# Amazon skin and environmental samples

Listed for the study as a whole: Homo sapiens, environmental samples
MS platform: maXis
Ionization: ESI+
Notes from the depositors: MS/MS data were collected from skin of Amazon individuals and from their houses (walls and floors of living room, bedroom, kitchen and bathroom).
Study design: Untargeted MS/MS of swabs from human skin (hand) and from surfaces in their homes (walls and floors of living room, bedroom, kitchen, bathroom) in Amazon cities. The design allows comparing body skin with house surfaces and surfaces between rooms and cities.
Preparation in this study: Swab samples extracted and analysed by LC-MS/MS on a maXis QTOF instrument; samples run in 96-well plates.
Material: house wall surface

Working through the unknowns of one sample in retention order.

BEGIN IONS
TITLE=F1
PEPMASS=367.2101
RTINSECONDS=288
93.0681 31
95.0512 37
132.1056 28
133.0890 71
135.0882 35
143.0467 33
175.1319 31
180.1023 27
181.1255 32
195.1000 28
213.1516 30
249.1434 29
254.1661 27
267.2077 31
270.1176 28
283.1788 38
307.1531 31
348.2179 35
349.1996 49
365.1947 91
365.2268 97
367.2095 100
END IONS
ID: Ion formula probably C18H32NaO6+. The call may need more than this one scan. Much of the strong signal is not assigned to this ion.

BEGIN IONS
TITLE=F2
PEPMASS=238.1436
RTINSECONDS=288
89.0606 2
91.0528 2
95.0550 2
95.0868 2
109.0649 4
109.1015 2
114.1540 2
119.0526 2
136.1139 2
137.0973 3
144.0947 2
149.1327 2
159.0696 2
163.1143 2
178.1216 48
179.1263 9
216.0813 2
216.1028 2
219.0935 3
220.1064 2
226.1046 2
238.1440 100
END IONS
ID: C13H20NO3+; most likely C13H19NO3 as [M+H]+. No structure assigned.
Assigned peaks: 109.0649 C7H9O+ | 109.1015 C8H13+ | 149.1327 C11H17+ loss of C2H3NO3 | 178.1216 C11H16NO+ loss of C2H4O2 | 238.1440 C13H20NO3+ (precursor)

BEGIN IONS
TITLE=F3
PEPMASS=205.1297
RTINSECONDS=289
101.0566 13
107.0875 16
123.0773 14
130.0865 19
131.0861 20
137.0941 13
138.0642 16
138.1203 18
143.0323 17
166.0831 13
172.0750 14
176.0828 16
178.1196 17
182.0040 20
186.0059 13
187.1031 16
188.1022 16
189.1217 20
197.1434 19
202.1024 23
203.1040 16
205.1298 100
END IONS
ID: Losses from the precursor: NH3 to 188.1022, HCN to 178.1196.

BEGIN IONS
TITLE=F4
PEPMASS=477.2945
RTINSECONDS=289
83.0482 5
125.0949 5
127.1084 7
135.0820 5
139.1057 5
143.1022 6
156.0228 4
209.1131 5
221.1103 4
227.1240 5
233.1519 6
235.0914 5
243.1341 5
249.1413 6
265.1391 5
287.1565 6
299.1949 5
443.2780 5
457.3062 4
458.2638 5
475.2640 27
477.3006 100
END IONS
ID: No confident match or formula.

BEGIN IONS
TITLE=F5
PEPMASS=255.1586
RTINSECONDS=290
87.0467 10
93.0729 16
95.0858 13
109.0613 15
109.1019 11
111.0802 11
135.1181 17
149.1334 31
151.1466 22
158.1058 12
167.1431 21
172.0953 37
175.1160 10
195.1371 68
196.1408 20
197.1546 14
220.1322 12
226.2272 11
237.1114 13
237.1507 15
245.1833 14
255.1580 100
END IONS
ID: Ion formula probably C14H23O4+.

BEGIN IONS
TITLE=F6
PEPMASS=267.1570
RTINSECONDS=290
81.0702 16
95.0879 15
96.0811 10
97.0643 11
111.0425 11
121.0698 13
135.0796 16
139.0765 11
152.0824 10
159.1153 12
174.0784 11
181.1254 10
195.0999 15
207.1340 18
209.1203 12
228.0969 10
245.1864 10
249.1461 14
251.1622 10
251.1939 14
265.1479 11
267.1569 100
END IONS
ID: Ion formula probably C13H24NaO4+. This scan alone may not settle the call.

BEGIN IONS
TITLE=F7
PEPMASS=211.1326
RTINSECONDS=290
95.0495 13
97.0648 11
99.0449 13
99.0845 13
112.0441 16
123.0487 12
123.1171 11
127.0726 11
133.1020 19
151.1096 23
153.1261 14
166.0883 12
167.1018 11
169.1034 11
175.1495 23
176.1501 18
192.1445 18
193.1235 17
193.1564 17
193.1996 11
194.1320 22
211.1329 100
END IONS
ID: The ion is C12H19O3+.

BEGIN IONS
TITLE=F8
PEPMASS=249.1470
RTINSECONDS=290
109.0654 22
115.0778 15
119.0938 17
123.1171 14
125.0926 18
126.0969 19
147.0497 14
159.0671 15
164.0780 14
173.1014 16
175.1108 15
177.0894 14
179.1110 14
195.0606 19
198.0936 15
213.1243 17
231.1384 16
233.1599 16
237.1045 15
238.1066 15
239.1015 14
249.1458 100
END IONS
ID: Ion formula probably C13H22NaO3+. This scan alone may not settle the call.

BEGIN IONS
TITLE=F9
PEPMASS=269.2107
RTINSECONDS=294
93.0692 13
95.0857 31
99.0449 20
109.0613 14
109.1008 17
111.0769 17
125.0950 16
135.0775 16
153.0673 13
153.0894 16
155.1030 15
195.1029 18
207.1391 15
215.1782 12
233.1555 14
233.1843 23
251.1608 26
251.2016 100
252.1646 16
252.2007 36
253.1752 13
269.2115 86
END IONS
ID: Ion formula probably C16H29O3+.

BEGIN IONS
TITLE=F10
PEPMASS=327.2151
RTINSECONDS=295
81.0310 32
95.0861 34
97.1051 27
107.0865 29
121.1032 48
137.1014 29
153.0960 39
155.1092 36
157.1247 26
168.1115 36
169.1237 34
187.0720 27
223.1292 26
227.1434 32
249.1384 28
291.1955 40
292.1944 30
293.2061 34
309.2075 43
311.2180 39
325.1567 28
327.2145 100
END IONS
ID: Ion formula probably C18H31O5+. This scan alone may not settle the call. Much of the strong signal is not assigned to this ion.

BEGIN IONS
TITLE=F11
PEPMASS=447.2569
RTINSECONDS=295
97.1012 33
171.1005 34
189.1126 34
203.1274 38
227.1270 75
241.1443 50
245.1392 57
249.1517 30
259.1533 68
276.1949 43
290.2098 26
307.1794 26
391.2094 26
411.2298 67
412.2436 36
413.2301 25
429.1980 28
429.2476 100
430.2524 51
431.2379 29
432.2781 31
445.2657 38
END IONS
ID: Losses from the precursor: H2O to 429.2476. Low-mass fragments fit 97.1012 C7H13+.

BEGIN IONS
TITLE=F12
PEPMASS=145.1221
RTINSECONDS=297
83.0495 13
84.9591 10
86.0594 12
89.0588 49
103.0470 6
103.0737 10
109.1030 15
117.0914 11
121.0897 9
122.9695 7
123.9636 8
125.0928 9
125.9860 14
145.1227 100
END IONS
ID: C8H17O2+; most likely C8H16O2 as [M+H]+. No structure assigned.

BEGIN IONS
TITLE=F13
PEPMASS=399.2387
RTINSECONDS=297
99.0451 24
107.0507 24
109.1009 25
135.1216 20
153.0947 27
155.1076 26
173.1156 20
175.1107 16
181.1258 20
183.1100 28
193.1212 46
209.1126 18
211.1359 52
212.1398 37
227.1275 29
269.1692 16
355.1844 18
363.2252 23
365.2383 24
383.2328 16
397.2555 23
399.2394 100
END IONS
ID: Ion formula probably C21H35O7+.

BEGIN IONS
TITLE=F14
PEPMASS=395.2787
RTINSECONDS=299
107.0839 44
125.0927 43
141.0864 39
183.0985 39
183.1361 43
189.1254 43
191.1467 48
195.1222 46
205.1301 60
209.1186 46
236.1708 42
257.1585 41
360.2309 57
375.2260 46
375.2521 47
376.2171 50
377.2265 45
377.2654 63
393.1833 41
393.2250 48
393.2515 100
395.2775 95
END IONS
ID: Ion formula probably C23H39O5+. This scan alone may not settle the call. Much of the strong signal is not assigned to this ion.

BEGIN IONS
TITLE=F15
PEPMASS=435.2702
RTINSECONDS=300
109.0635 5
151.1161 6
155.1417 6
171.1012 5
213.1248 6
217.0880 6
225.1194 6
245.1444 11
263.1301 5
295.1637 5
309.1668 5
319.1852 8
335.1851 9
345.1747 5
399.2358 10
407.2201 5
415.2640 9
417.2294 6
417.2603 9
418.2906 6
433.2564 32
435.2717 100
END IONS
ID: Losses from the precursor: H2O to 417.2603, HF to 415.2640.

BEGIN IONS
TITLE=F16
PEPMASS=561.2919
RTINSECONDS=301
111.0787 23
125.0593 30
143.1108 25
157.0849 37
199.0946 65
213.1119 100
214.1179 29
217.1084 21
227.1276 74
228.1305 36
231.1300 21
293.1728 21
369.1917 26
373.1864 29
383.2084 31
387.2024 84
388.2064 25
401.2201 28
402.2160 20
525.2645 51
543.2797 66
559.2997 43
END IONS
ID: Ion formula probably C27H45O12+.

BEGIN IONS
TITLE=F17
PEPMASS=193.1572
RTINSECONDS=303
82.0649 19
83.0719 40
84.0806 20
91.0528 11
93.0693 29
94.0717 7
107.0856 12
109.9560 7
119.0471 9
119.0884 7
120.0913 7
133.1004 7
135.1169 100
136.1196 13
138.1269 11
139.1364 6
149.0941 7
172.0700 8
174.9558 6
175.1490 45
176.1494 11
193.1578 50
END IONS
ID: Low-mass fragments fit 135.1169 C10H15+, 133.1004 C10H13+, 107.0856 C8H11+, 93.0693 C7H9+.

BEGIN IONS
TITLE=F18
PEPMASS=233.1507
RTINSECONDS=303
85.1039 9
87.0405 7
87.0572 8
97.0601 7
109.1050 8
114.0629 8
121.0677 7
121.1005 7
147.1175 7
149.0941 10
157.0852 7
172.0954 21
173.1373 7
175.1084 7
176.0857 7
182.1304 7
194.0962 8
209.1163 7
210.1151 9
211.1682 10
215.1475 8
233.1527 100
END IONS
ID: Low-mass fragments fit 121.1005 C9H13+.

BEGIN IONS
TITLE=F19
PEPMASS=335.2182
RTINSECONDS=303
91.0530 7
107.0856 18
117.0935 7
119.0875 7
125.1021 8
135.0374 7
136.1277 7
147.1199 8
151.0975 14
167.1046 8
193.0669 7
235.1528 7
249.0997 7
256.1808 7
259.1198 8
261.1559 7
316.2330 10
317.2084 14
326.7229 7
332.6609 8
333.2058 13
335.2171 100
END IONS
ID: Ion formula probably C18H32NaO4+. This scan alone may not settle the call.

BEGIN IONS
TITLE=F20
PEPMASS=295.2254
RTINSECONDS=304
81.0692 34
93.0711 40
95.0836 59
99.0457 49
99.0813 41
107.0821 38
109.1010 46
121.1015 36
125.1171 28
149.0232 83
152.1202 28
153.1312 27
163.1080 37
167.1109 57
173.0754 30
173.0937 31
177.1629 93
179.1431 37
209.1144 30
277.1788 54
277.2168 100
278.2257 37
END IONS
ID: The ion is C18H31O3+. This scan alone may not settle the call.

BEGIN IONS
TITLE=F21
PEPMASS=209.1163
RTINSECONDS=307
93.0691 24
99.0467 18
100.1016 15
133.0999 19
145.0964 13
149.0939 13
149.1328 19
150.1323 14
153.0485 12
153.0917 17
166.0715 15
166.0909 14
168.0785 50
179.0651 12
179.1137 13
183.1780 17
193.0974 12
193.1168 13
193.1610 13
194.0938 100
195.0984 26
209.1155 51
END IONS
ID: Tentative formulas, best first: C12H17O3+ 0.13. Losses from the precursor: C2H4O2 to 149.0939. Low-mass fragments fit 149.1328 C11H17+.

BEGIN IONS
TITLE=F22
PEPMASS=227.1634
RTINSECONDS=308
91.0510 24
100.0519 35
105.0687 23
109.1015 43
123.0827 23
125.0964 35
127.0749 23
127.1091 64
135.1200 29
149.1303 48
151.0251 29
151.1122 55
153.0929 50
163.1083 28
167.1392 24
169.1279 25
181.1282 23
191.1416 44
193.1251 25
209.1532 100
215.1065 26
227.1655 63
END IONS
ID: Ion formula probably C13H23O3+. Much of the strong signal is not assigned to this ion.
